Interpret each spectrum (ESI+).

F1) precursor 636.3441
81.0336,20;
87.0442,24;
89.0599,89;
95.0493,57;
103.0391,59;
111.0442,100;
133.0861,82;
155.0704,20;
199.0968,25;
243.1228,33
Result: C26H54NO16+; most likely C26H50O16 as [M+NH4]+. No structure assigned. (p = 0.79). Observed at 726 s.

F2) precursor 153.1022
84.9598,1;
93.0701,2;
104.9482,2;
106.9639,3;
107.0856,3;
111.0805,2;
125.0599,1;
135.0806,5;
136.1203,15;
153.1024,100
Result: C8H13N2O+; most likely C8H12N2O as [M+H]+. No structure assigned. Observed at 726 s.

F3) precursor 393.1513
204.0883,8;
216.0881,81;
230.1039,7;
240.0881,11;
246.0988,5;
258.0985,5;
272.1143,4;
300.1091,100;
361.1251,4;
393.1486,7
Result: [M+H]+ of C16H20N6O6; best candidate, uncertain: COC(=O)NC(C(=O)OC)C(O)Cc1c(C)nc2n(C)c3nc[nH]c3c(=O)n12. Likely class: Carboxylic acids and derivatives. (p = 0.67). Observed at 726 s.
Possible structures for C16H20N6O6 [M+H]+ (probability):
0.67 COC(=O)NC(C(=O)OC)C(O)Cc1c(C)nc2n(C)c3nc[nH]c3c(=O)n12
0.03 COC(=O)NC(CC(O)c1c(C)nc2n(C)c3nc[nH]c3c(=O)n12)C(=O)OC (in silico)
0.30 other

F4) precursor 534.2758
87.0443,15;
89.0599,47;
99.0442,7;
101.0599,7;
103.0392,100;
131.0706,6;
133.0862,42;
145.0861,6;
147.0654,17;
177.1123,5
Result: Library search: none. Ranked ion formulas (unconfirmed): C21H44NO14+, score 0.51. Top candidate: [M+NH4]+ of C21H40O14. Fragments with one fitting formula: 147.0654 C6H11O4+, 133.0862 C6H13O3+, 103.0392 C4H7O3+, 89.0599 C4H9O2+, 87.0443 C4H7O2+. Observed at 729 s.

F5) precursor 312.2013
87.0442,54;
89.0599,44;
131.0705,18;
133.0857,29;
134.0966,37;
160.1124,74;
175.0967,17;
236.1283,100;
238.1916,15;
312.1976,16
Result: Best ion formula, uncertain: C13H30NO7+. (p = 0.59). Observed at 729 s.

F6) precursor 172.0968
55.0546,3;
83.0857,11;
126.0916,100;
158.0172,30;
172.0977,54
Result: C8H14NO3+; most likely C8H13NO3 as [M+H]+. No structure assigned. (p = 0.76). Observed at 730 s.

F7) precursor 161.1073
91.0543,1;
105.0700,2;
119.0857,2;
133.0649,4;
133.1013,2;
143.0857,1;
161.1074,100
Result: C10H13N2+; most likely C10H12N2 as [M+H]+. No structure assigned. Observed at 731 s.

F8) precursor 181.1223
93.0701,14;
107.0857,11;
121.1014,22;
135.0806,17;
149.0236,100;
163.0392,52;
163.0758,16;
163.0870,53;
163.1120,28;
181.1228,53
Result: The ion is C11H17O2+. Observed at 731 s.

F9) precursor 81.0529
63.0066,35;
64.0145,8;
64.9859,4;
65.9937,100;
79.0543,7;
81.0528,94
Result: Best ion formula, uncertain: C5H6N+. The selected precursor is its M+1 isotope peak. Observed at 732 s.

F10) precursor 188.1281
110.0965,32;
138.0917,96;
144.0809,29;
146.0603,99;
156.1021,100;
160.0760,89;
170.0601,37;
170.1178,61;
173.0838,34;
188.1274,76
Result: C9H18NO3+; most likely C9H17NO3 as [M+H]+. No structure assigned. Observed at 733 s.

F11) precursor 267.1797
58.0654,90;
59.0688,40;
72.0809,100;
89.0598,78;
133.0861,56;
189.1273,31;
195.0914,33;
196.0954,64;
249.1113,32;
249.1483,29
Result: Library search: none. Formula: undetermined. Fragments with one fitting formula: 133.0861 C6H13O3+, 89.0598 C4H9O2+, 72.0809 C4H10N+, 58.0654 C3H8N+. Observed at 734 s.

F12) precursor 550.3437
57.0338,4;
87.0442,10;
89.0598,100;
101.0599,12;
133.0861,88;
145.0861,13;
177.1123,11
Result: [M+NH4]+ of C23H48O13; a weak lead is OCCOCCOCCOCC(COCCOCCO)(COCCOCCO)COCCOCCO or something close to it. (p = 0.52). Observed at 735 s.

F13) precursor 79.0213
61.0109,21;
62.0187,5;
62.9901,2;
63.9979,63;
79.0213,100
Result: [M+H]+ of C2H6OS: Dimethyl sulfoxide, C[S+](C)[O-]. (p = 0.90). Observed at 735 s.
Possible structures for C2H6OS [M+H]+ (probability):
0.90 Dimethyl sulfoxide, C[S+](C)[O-]
0.10 other

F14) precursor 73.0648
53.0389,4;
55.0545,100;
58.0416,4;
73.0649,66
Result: C4H9O+; most likely C4H8O as [M+H]+. No structure assigned. Likely class: Organooxygen compounds. (p = 0.95). Observed at 736 s.
Possible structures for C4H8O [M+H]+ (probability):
0.47 Butanone, CCC(C)=O
0.11 2-methylpropanal, CC(C)C=O
0.42 other

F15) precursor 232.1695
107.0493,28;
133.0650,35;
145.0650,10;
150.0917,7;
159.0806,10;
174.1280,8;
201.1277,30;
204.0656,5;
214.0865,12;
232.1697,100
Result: The ion is C15H22NO+. (p = 1.00). Observed at 737 s.
Possible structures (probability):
0.30 N,O-Didesvenlafaxine, CNCC(c1ccc(O)cc1)C1(O)CCCCC1 as [M+H-H2O]+
0.04 CNCC(C1=CCCCC1)c1ccc(O)cc1 as [M+H]+ (in silico)
0.66 other

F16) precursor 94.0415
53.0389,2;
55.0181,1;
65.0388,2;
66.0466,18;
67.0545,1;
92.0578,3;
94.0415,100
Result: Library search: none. Formula: undetermined. Losses from the precursor: CO to 66.0466. Fragments with one fitting formula: 65.0388 C5H5+, 55.0181 C3H3O+, 53.0389 C4H5+. Observed at 738 s.

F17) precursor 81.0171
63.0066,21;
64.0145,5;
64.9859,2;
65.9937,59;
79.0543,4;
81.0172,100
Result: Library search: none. Formula: undetermined. Losses from the precursor: H2O to 63.0066. Observed at 741 s.

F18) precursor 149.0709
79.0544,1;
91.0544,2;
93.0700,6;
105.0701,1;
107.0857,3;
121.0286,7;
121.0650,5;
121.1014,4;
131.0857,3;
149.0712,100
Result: The ion is C8H9N2O+. Observed at 741 s.

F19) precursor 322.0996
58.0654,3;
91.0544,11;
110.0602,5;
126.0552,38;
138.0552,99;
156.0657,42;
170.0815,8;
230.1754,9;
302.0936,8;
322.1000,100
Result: C15H14F2N3O3+; most likely C15H13F2N3O3 as [M+H]+. No structure assigned. Likely class: Benzimidazoles. (p = 0.88). Observed at 742 s.

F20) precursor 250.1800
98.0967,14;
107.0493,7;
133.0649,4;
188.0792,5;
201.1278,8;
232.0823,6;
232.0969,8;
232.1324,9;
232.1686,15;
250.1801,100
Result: C15H24NO2+; most likely C15H23NO2 as [M+H]+. No structure assigned. (p = 0.78). Observed at 743 s.

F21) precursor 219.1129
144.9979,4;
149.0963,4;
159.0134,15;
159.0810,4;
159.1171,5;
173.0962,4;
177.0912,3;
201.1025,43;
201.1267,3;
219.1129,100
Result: C12H15N2O2+; most likely C12H14N2O2 as [M+H]+. No structure assigned. Likely class: Benzimidazoles. (p = 0.85). Observed at 743 s.
Possible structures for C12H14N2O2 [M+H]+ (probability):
0.16 3-(5,6-dimethyl-1H-benzimidazol-2-yl)propanoic acid, Cc1cc2nc(CCC(=O)O)[nH]c2cc1C
0.03 4-(1-methylbenzimidazol-2-yl)butanoic acid, Cn1c(CCCC(=O)O)nc2ccccc21
0.81 other

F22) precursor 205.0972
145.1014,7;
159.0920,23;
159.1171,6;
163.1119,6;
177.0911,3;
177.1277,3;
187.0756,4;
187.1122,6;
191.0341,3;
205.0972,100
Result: C11H13N2O2+; most likely C11H12N2O2 as [M+H]+. No structure assigned. Observed at 744 s.

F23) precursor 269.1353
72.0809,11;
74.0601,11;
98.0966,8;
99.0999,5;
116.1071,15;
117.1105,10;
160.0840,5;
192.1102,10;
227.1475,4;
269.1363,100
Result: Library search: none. Formula: undetermined. Fragments with one fitting formula: 74.0601 C3H8NO+, 72.0809 C4H10N+. Observed at 744 s.

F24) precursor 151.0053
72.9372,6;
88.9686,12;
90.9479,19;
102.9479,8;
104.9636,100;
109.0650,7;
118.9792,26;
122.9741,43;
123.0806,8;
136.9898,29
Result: Likely inorganic or metal-containing ion. (p = 0.80). Observed at 745 s.

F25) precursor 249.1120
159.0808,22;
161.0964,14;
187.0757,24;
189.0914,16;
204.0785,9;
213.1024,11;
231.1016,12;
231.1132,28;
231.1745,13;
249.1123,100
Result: The ion is C14H17O4+. (p = 0.99). Observed at 746 s.

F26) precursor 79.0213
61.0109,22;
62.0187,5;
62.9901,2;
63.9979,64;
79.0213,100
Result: [M+H]+ of C2H6OS: Dimethyl sulfoxide, C[S+](C)[O-]. (p = 0.90). Observed at 746 s.
Possible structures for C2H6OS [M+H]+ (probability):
0.90 Dimethyl sulfoxide, C[S+](C)[O-]
0.10 other

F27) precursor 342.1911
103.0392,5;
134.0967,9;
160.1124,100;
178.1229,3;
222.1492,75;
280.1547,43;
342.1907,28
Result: Best ion formula, uncertain: C17H28NO6+. (p = 0.67). Observed at 748 s.

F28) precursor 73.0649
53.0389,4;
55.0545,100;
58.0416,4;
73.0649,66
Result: C4H9O+; most likely C4H8O as [M+H]+. No structure assigned. Likely class: Organooxygen compounds. (p = 0.95). Observed at 749 s.
Possible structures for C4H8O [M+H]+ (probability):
0.47 Butanone, CCC(C)=O
0.11 2-methylpropanal, CC(C)C=O
0.42 other

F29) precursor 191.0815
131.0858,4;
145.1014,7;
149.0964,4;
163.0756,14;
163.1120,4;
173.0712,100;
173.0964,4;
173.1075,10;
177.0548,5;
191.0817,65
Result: C10H11N2O2+; most likely C10H10N2O2 as [M+H]+. No structure assigned. (p = 0.89). Observed at 749 s.
Possible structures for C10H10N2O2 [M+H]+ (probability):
0.12 2-[(1S)-1-hydroxyethyl]-1H-quinazolin-4-one, CC(O)c1nc(O)c2ccccc2n1
0.06 O=c1[nH]c2cccc3c2n1CCC3O
0.04 2-hydroxy-2,3-dihydro-1H-pyrazolo[1,2-a]indazol-5-one, O=c1c2ccccc2n2n1CC(O)C2
0.78 other

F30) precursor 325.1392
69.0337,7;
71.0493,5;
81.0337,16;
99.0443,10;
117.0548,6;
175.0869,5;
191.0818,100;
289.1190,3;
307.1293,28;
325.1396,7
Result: Likely Quinoxalinedione + 2Methyl +, Cc1cc2[nH]c(=O)c(=O)n(CC(O)C(O)C(O)CO)c2cc1C (C15H20N2O6, [M+H]+). Likely class: Diazanaphthalenes. (p = 0.84). Observed at 750 s.
Possible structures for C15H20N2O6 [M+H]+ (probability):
0.84 Quinoxalinedione + 2Methyl +, Cc1cc2[nH]c(=O)c(=O)n(CC(O)C(O)C(O)CO)c2cc1C
0.16 other

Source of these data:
Mass spectrometer: Q Exactive HF
Sample: material: river surface water; method: LC-HRMS Q Exactive HF, positive mode; extract: solid-phase extraction (HLB disk), acetonitrile/water 10:90; setting: river, Luxembourg monitoring
Study: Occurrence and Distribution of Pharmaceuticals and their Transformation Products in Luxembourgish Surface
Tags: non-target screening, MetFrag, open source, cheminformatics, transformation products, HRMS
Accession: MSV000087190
